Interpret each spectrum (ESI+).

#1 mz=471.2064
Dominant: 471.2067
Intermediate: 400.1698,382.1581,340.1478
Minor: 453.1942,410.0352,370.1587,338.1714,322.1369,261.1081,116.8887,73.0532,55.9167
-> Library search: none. Tentative formulas, best first: C18H32N4NaO9+, score 0.30. Observed at 0.4 min.

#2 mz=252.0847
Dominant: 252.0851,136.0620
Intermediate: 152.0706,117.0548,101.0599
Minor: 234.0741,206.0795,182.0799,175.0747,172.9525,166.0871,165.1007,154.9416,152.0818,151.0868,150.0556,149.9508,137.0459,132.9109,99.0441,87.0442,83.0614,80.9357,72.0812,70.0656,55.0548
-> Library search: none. No confident formula. Low-mass fragments fit 152.0706 C8H10NO2+, 137.0459 C5H5N4O+, 136.0620 C5H6N5+, 117.0548 C5H9O3+, 101.0599 C5H9O2+. Possible markers: 136.0620 (protonated adenine). Observed at 0.5 min.

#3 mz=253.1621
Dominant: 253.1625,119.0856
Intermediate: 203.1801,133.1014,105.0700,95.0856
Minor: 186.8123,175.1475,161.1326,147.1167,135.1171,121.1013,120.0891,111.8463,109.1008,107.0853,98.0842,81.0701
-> Best ion formula, uncertain: C15H25OS+. Confidence 0.85. Observed at 5.3 min.
Peaks:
81.0701 = C6H9+
95.0856 = C7H11+
105.0700 = C8H9+
107.0853 = C8H11+
109.1008 = C8H13+
119.0856 = C9H11+
121.1013 = C9H13+
133.1014 = C10H13+
135.1171 = C10H15+
147.1167 = C11H15+
161.1326 = C12H17+
175.1475 = C13H19+
203.1801 = C15H23+
253.1625 = precursor

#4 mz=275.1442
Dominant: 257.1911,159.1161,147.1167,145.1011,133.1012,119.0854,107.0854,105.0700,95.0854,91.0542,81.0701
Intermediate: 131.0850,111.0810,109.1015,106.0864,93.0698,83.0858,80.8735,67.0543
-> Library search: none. No confident formula. Low-mass fragments fit 109.1015 C8H13+, 107.0854 C8H11+, 106.0864 C4H12NO2+, 105.0700 C8H9+, 95.0854 C7H11+, 93.0698 C7H9+, 91.0542 C7H7+, 83.0858 C6H11+, 81.0701 C6H9+, 67.0543 C5H7+. Possible markers: 91.0542 (benzyl or tropylium). Observed at 5.3 min.

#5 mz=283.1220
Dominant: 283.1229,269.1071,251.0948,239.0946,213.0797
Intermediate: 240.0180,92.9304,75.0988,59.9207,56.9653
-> Reads as metal adduct ion. Confidence 0.55. Observed at 5.4 min.

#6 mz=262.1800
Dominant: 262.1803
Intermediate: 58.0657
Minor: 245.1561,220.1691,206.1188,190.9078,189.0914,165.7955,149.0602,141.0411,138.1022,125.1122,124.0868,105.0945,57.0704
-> Composition C16H24NO2+; not identified further. This scan alone may not settle the call. Confidence 0.98. Observed at 11.8 min.
Peaks:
57.0704 = C4H9+
58.0657 = C3H8N+
149.0602 = C9H9O2+
189.0914 = C12H13O2+
220.1691 = C14H22NO+
262.1803 = precursor

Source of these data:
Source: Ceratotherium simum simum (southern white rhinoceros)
MS platform: Q Exactive
Method: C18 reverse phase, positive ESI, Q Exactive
Setting: zoo
Material: feces
Sex: female
Health: healthy
Latitude and longitude as deposited: 32.88 N, 117.23 W
Extract: methanol-water (1:1)
Study: SD Zoo - Rhino fecal samples 2019
